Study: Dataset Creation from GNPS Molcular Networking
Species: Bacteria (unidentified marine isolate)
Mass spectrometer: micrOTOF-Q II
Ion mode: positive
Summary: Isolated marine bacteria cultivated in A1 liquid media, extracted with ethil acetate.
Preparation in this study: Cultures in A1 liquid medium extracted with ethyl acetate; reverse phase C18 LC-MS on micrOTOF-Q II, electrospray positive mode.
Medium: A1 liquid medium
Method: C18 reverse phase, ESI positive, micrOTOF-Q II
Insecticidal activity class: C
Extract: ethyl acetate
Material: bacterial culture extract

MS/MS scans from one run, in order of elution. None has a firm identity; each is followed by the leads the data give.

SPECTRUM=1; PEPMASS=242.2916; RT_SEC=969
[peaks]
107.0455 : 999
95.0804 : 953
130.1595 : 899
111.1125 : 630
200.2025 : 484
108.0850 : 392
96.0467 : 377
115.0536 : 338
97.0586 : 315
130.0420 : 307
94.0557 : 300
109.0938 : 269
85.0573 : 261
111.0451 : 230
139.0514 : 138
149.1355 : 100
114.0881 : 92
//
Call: No confident formula. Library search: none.

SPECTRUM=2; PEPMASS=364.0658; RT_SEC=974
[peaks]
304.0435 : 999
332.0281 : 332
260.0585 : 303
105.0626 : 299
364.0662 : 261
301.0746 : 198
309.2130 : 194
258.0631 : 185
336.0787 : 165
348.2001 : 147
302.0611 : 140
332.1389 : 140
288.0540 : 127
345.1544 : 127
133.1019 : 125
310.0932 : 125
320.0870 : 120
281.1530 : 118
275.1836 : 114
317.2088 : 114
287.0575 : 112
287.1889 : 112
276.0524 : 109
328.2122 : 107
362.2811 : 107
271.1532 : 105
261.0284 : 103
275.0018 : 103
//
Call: Mass differences fit C2H4O2 to 304.0435. No confident formula. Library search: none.

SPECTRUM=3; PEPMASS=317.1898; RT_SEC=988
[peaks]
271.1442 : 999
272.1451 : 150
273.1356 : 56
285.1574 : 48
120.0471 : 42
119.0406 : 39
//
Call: Mass differences fit C2H6O to 271.1442. Ranked ion formulas (unconfirmed): C15H29N2O3S+ (score 0.11, explains 62%). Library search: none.

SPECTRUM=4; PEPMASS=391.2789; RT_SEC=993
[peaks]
355.2634 : 999 C24H35O2+ (loss of 2 H2O)
356.2641 : 267
105.0685 : 107 C8H9+
373.2715 : 78 C24H37O3+ (loss of H2O)
337.2529 : 76 C24H33O+ (loss of 3 H2O)
119.0863 : 61 C9H11+
107.0815 : 51
374.2751 : 38
357.2645 : 37
//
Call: Likely cholic acid, CC(CCC(=O)O)C1CCC2C3C(O)CC4CC(O)CCC4(C)C3CC(O)C12C or a close isomer (C24H40O5, [M+H-H2O]+). (p = 0.76).
Candidates, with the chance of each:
0.30 Apocholic acid, CC(CCC(=O)O)C1CCC2=C3CCC4CC(O)CCC4(C)C3CC(O)C21C as [M+H]+
0.17 cholic acid, CC(CCC(=O)O)C1CCC2C3C(O)CC4CC(O)CCC4(C)C3CC(O)C12C as [M+H-H2O]+
0.08 3a,7k-chenodeoxy-cholic-acid, CC(CCC(=O)O)C1CCC2C3C(=O)CC4CC(O)CCC4(C)C3CCC12C as [M+H]+
0.06 3beta-Hydroxy-11-oxo-5beta-cholan-24-oic Acid, CC(CCC(=O)O)C1CCC2C3CCC4CC(O)CCC4(C)C3C(=O)CC12C as [M+H]+
0.39 none of these

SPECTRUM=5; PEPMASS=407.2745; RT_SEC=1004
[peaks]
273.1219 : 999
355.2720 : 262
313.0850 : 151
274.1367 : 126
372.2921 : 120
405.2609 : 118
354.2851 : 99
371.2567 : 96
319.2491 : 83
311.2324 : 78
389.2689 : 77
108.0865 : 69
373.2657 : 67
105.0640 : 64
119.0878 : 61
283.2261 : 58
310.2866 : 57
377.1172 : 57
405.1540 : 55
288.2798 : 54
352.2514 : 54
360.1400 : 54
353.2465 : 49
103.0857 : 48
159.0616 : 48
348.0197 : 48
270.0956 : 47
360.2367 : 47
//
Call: Ion formula probably C24H39O5+. The call may need more than this one scan. Much of the strong signal is not assigned to this ion.

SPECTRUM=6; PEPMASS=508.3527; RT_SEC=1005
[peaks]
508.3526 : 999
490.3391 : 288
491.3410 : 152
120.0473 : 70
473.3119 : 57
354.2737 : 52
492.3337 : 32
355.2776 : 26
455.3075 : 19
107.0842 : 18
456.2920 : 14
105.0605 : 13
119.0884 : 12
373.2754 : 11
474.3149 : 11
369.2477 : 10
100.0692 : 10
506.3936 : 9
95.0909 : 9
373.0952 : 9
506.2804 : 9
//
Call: Mass differences fit H2O to 490.3391, H2O + NH3 to 473.3119. No confident formula. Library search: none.

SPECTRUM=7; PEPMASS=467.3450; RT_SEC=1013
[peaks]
414.2991 : 999 C26H40NO3+ (loss of 2 H2O + NH3)
415.3028 : 268
432.3105 : 129 C26H42NO4+ (loss of H2O + NH3)
339.2628 : 76
433.3125 : 55
416.3010 : 46
107.0836 : 37
105.0693 : 35
//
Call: Ion C26H47N2O5+, likely [M+NH4]+ of C26H43NO5; structure open. Likely class: Steroids and steroid derivatives. (p = 0.99).
Candidates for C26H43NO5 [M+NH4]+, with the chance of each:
0.24 Glycohyodeoxycholic acid, CC(CCC(=O)NCC(=O)O)C1CCC2C3CC(O)C4CC(O)CCC4(C)C3CCC12C
0.23 glycodeoxycholic acid, CC(CCC(=O)NCC(=O)O)C1CCC2C3CCC4CC(O)CCC4(C)C3CC(O)C12C
0.53 none of these

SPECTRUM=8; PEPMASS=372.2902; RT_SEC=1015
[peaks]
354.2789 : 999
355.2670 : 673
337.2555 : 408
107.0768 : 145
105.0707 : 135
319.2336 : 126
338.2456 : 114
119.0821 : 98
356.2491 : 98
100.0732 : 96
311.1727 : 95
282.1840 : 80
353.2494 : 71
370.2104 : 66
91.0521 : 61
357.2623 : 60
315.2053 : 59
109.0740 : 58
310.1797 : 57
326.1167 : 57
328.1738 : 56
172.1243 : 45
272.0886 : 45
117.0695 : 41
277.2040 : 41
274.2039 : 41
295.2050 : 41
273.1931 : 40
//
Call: Ion formula probably C24H38NO2+.

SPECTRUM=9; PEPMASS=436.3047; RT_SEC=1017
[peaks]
354.2779 : 999 C24H36NO+ (loss of CH6O4)
337.2513 : 467 C24H33O+ (loss of CH9NO4)
273.1228 : 442
355.2815 : 214
400.3079 : 177
274.1236 : 132
319.2413 : 123 C24H31+
105.0686 : 102 C8H9+
338.2542 : 71
100.0764 : 54 C5H10NO+
434.1982 : 51
95.0768 : 46
372.2851 : 45
121.1003 : 45 C9H13+
107.0859 : 45 C8H11+
108.0762 : 42
91.0481 : 42
119.0824 : 38
109.1004 : 36
356.2794 : 34
401.2939 : 33
133.1051 : 33
//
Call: Ion formula probably C25H42NO5+. (p = 0.59)

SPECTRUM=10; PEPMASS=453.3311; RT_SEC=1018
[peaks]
354.2788 : 999 C24H36NO+ (loss of CH9NO4)
337.2496 : 231
355.2812 : 176
415.2993 : 115
400.2846 : 115 C25H38NO3+ (loss of 2 H2O + NH3)
436.3038 : 102 C25H42NO5+ (loss of NH3)
372.2814 : 74
418.2968 : 73 C25H40NO4+ (loss of H2O + NH3)
105.0690 : 55 C8H9+
319.2383 : 47
338.2482 : 43 C23H32NO+
373.2835 : 39
107.0861 : 37
437.3136 : 35
401.2864 : 35
109.1038 : 32
//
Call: Ion formula probably C25H45N2O5+. (p = 0.63)

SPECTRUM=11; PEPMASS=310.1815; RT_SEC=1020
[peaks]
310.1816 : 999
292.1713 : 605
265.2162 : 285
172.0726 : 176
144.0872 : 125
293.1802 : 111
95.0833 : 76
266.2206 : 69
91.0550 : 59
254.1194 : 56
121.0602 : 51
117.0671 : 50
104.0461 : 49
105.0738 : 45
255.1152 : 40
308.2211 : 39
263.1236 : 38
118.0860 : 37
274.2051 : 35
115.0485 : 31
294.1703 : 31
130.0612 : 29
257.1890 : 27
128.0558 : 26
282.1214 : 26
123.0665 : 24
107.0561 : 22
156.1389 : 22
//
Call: Mass differences fit H2O to 292.1713. Small ions: 118.0860 C5H12NO2+. No confident formula. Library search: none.

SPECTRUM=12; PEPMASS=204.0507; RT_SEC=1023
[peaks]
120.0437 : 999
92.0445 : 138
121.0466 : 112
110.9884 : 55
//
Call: Ranked ion formulas (unconfirmed): C7H10NO6+ (score 0.73, explains 63%). Top candidate: [M+H]+ of C7H9NO6. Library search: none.

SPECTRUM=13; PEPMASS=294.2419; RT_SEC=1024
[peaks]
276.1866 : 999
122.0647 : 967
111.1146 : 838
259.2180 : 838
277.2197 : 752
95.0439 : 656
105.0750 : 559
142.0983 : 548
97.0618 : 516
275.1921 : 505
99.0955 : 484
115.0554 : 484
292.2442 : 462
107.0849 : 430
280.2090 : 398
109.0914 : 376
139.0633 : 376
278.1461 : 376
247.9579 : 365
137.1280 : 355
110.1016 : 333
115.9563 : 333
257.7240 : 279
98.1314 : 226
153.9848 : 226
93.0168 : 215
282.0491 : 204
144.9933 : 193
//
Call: Small ions: 111.1146 C8H15+. No confident formula. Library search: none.

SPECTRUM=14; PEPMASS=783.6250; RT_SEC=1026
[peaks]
356.2950 : 999 C24H38NO+
783.6259 : 726 C48H83N2O6+ (precursor)
374.3054 : 560 C24H40NO2+
357.2987 : 363
339.2675 : 318 C24H35O+
765.6151 : 296 C48H81N2O5+ (loss of H2O)
766.6171 : 256
375.3092 : 214
321.2560 : 149
340.2716 : 89
100.0740 : 84 C5H10NO+
747.5995 : 74 C48H79N2O4+ (loss of 2 H2O)
767.6147 : 69
748.6059 : 60
322.2589 : 55
135.1155 : 32
358.2999 : 30
//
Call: Ion formula probably C48H83N2O6+. This ion alone may not settle the call. (p = 0.89)

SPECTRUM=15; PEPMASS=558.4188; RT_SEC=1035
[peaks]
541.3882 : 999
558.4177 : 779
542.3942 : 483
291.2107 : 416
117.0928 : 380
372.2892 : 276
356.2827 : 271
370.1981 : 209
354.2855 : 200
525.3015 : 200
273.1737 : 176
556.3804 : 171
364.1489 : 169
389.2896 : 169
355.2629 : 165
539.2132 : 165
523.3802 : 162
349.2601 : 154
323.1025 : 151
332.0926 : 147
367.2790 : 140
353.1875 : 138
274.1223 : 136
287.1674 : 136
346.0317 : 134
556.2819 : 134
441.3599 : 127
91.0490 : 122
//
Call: Mass differences fit NH3 to 541.3882, H2O + NH3 to 523.3802. No confident formula. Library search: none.

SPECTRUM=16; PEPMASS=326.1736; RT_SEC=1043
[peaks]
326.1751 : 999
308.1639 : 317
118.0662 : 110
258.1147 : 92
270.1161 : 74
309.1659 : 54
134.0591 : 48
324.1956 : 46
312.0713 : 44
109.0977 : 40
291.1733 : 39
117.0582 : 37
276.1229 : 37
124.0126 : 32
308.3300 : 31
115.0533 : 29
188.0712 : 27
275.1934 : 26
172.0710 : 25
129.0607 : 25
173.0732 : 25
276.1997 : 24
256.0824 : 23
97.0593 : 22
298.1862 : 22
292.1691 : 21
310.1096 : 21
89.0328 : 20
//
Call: Mass differences fit H2O to 308.1639. No confident formula. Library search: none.

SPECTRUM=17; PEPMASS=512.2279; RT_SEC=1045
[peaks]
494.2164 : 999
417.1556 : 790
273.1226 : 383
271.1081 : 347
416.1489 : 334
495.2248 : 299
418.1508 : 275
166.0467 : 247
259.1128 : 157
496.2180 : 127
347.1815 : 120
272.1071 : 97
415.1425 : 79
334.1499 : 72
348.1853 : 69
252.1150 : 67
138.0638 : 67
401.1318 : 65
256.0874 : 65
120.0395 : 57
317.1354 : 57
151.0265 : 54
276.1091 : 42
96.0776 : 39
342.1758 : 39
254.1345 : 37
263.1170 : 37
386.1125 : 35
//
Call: Mass differences fit H2O to 494.2164. Ranked ion formulas (unconfirmed): C28H34NO8+ (score 0.88, explains 93%). Under C28H34NO8+: peaks explained: 494.2164 C28H32NO7+, 418.1508 C21H24NO8+, 416.1489 C25H22NO5+, 401.1318 C25H21O5+, 334.1499 C14H24NO8+, 317.1354 C18H21O5+, 276.1091 C11H18NO7+, 272.1071 C19H14NO+, 271.1081 C20H15O+, 259.1128 C19H15O+. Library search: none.

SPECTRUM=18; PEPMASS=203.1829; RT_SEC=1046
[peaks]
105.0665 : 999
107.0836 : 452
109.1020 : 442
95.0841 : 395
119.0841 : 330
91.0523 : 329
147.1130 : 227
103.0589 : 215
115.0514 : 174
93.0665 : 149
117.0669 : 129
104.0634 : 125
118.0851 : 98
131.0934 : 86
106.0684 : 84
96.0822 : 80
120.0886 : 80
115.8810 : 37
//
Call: No confident formula. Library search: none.

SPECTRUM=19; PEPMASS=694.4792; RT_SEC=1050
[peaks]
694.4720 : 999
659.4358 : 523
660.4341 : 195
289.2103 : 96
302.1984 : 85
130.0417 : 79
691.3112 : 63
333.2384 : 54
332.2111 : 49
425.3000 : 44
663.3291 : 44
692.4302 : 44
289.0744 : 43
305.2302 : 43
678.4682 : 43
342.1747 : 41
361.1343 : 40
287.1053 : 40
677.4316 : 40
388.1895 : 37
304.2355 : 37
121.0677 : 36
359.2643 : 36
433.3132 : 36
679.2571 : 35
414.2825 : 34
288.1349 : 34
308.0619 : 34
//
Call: Mass differences fit H2O + NH3 to 659.4358. Ranked ion formulas (unconfirmed): C37H70NNaO7P+ (score 0.09, explains 83%). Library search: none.
